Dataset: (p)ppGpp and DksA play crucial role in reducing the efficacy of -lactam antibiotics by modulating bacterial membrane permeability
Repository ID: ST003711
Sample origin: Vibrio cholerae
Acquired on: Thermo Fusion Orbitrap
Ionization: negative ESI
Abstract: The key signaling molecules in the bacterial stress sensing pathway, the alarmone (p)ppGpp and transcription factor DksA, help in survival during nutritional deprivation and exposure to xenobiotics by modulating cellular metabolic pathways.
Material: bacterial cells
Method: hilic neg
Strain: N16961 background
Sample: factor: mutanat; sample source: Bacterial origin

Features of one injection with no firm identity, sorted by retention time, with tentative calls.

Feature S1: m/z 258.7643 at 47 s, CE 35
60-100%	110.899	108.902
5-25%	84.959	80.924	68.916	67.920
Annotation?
Reads as inorganic or metal-containing ion. (p = 0.65)

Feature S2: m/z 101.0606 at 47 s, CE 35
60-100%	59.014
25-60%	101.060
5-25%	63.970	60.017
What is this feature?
Tentative composition C5H9O2-. (p = 0.68).
Fragment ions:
59.014 C2H3O2-
101.060 precursor

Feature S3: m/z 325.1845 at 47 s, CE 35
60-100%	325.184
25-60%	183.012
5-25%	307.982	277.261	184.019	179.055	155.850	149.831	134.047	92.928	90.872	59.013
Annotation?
Ion formula C18H29O3S-; adduct and structure open. A better scan would help confirm this.

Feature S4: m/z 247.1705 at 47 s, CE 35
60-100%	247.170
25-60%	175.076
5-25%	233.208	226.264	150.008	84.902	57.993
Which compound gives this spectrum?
Ion formula C16H23O2-; adduct and structure open. A better scan would help confirm this.

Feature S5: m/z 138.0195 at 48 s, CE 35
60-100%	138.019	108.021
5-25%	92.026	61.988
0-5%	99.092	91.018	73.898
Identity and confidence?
Ion C6H4NO3-, likely [M-H]- of C6H5NO3; structure open.

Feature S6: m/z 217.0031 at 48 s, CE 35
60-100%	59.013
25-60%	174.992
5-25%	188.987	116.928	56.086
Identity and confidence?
Neutral losses: C2H2O to 174.992. Tentative formulas, best first: C4H11O6P2- (57% of fragment height).

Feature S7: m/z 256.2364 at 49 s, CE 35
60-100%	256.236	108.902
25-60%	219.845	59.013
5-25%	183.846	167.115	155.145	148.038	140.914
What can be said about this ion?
Ion formula C16H31O2-; adduct and structure open. The selected precursor is its M+1 isotope peak. The spectrum may be mixed.

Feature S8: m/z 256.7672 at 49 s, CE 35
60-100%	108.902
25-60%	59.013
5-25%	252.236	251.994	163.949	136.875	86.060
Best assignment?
Reads as inorganic or metal-containing ion. A better scan would help confirm this. (p = 0.78) The spectrum may be mixed.

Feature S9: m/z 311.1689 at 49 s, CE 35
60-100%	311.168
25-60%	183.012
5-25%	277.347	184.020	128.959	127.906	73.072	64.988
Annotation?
Tentative composition C17H27O3S-. (p = 0.55).
Fragment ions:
183.012 C8H7O3S-
184.020 C8H8O3S-•
311.168 precursor
Possible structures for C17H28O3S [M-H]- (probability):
4-undecan-3-ylbenzenesulfonic acid, CCCCCCCCC(CC)c1ccc(S(=O)(=O)O)cc1: 16%
C11-LAS, CCCCCCC(CCCC)c1ccc(S(=O)(=O)O)cc1: 6%
4-undecylbenzenesulfonic acid, CCCCCCCCCCCc1ccc(S(=O)(=O)O)cc1: 5%
4-undecan-2-ylbenzenesulfonic acid, CCCCCCCCCC(C)c1ccc(S(=O)(=O)O)cc1: 4%
not listed: 69%

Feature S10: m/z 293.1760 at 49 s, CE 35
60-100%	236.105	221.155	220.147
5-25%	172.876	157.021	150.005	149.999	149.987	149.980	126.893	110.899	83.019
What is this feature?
Ion formula C17H25O4-; adduct and structure open. A better scan would help confirm this. (p = 0.98).
Fragment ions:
220.147 C14H20O2-•
221.155 C14H21O2-
236.105 C13H16O4-•

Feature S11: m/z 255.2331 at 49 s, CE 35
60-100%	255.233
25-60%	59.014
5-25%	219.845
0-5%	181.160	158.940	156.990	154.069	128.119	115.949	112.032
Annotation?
[M-H]- of C16H32O2; a weak lead is Palmitic acid, CCCCCCCCCCCCCCCC(=O)O or something close to it. (p = 0.52).
Fragment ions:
59.014 C2H3O2-
181.160 C12H21O-
255.233 precursor
Possible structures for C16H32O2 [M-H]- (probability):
Palmitic acid, CCCCCCCCCCCCCCCC(=O)O: 27%
not listed: 73%

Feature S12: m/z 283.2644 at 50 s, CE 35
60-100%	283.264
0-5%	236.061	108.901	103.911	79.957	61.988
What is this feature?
Tentative composition C18H35O2-.

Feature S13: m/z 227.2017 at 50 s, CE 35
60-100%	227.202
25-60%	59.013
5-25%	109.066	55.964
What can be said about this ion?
Ion C14H27O2-, likely [M-H]- of C14H28O2; structure open. (p = 0.75).
Fragment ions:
59.013 C2H3O2-
109.066 C7H9O-
227.202 precursor
Possible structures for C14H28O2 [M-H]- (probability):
Dodecyl acetate, CCCCCCCCCCCCOC(C)=O: 25%
not listed: 75%

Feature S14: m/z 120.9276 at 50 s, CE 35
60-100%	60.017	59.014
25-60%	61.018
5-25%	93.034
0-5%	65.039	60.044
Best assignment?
No annotation. The spectrum may be mixed.

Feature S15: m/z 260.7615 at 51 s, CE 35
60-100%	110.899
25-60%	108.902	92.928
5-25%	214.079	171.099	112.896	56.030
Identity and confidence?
Reads as inorganic or metal-containing ion. A better scan would help confirm this. (p = 0.78)

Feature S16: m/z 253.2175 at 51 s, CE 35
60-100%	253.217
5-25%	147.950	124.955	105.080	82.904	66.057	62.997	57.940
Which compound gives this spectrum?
Tentative composition C16H29O2-.

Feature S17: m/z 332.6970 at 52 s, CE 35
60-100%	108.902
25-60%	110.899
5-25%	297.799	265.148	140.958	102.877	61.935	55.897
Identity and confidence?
Reads as inorganic or metal-containing ion. (p = 0.65)

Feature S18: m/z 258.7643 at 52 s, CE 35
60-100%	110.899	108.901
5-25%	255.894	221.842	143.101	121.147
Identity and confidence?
Reads as inorganic or metal-containing ion. (p = 0.80)

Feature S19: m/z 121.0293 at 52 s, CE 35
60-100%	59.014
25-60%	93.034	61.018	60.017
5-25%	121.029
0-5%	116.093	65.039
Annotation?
Ion formula C7H5O2-; adduct and structure open. May be an in-source fragment.

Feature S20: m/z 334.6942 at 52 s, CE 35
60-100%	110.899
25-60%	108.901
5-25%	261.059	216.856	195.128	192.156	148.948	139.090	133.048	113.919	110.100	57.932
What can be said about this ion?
Reads as inorganic or metal-containing ion. A better scan would help confirm this. (p = 0.78)

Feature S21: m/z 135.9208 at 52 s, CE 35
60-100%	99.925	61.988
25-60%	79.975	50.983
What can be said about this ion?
Reads as inorganic or metal-containing ion. (p = 0.65)

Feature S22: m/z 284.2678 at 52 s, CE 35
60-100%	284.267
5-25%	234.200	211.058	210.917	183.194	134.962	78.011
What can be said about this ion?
Tentative composition C18H35O2-. The selected precursor is its M+1 isotope peak.

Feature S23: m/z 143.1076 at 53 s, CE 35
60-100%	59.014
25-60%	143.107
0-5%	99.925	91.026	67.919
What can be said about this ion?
Ion C8H15O2-, likely [M-H]- of C8H16O2; structure open. (p = 0.75).
Fragment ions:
59.014 C2H3O2-
143.107 precursor
Possible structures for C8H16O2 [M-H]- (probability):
Hexyl acetate, CCCCCCOC(C)=O: 25%
not listed: 75%

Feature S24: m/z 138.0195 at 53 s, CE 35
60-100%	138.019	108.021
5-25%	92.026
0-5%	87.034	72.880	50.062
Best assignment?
Ion C6H4NO3-, likely [M-H]- of C6H5NO3; structure open.

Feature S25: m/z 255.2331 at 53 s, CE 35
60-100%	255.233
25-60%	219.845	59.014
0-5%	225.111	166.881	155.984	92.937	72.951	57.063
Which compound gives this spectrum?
Tentative composition C16H31O2-. May be an in-source fragment.

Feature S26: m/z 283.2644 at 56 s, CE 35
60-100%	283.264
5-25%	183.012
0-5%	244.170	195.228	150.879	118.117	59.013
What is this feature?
Tentative composition C18H35O2-.

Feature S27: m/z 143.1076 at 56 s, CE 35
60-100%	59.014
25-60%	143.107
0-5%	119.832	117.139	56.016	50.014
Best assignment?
Ion C8H15O2-, likely [M-H]- of C8H16O2; structure open. (p = 0.74).
Fragment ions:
59.014 C2H3O2-
143.107 precursor
Possible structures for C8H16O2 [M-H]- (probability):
Hexyl acetate, CCCCCCOC(C)=O: 25%
not listed: 75%

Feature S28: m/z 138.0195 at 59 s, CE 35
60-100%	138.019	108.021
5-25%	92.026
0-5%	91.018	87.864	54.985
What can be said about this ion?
Ion C6H4NO3-, likely [M-H]- of C6H5NO3; structure open.

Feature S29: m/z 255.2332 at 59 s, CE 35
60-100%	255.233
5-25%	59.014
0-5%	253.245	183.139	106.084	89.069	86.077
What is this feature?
Tentative composition C16H31O2-. May be an in-source fragment. (p = 0.88).
Fragment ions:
59.014 C2H3O2-
183.139 C11H19O2-
255.233 precursor
